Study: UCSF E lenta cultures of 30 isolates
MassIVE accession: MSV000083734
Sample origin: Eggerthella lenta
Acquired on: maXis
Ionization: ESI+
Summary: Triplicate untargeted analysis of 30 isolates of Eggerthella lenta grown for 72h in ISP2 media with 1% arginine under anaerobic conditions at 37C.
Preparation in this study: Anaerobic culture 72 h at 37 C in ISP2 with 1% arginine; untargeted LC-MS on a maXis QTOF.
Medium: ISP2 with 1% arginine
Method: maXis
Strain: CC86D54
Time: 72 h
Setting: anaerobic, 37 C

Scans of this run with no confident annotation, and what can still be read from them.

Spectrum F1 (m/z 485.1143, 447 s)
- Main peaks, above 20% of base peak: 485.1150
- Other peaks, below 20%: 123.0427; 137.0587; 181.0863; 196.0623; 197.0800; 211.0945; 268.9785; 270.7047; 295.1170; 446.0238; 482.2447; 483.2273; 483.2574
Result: Best ion formula, uncertain: C23H21F3N2NaO3S+. This ion alone may not settle the call. Confidence 0.74.

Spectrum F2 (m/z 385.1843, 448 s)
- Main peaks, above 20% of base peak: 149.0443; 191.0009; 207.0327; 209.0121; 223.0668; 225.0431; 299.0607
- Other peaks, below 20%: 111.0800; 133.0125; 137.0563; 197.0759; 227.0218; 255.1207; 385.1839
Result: Reads as siloxane background ion. Confidence 0.95.

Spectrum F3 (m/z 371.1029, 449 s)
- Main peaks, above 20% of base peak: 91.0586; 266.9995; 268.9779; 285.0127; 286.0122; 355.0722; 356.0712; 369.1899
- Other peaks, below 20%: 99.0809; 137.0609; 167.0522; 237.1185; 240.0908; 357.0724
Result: Reads as siloxane background ion. Confidence 0.95.

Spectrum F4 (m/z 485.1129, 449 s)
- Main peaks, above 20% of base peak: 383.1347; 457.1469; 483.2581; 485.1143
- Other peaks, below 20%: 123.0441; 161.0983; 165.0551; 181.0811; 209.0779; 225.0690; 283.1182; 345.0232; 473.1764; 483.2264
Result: Best ion formula, uncertain: C23H21F3N2NaO3S+. This ion alone may not settle the call.

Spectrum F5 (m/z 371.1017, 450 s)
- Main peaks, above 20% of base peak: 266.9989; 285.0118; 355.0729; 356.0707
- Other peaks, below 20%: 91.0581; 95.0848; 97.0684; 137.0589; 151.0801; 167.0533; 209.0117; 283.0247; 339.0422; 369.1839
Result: Best ion formula, uncertain: C20H14F3N2O2+. This ion alone may not settle the call. Much of the strong signal is not assigned to this ion.

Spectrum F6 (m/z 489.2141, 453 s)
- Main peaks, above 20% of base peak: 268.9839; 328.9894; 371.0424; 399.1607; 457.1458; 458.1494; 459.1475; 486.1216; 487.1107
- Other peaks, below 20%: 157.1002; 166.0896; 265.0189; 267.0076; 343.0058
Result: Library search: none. Formula: undetermined.

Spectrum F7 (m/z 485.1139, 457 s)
- Main peaks, above 20% of base peak: 485.1157 [C23H21F3N2NaO3S+ precursor]
- Other peaks, below 20%: 83.0876; 95.0863 [C7H11+]; 115.0767; 123.0425; 138.0712 [C8H9FN+]; 151.1518; 169.0865; 181.0851; 209.0790; 221.1156; 239.1217; 251.1293; 483.2506
Result: Best ion formula, uncertain: C23H21F3N2NaO3S+. This ion alone may not settle the call. Confidence 0.72.

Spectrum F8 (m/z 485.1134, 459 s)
- Main peaks, above 20% of base peak: 485.1129 [C23H21F3N2NaO3S+ precursor]
- Other peaks, below 20%: 115.0765 [C6H11O2+]; 123.0426; 123.0824 [C5H12FO2+]; 137.0591 [C8H9O2+]; 153.0552; 197.0825; 209.0805; 225.0547; 237.1097; 265.1049; 465.2480; 483.2148; 483.2568
Result: Best ion formula, uncertain: C23H21F3N2NaO3S+. This ion alone may not settle the call. Confidence 0.80.
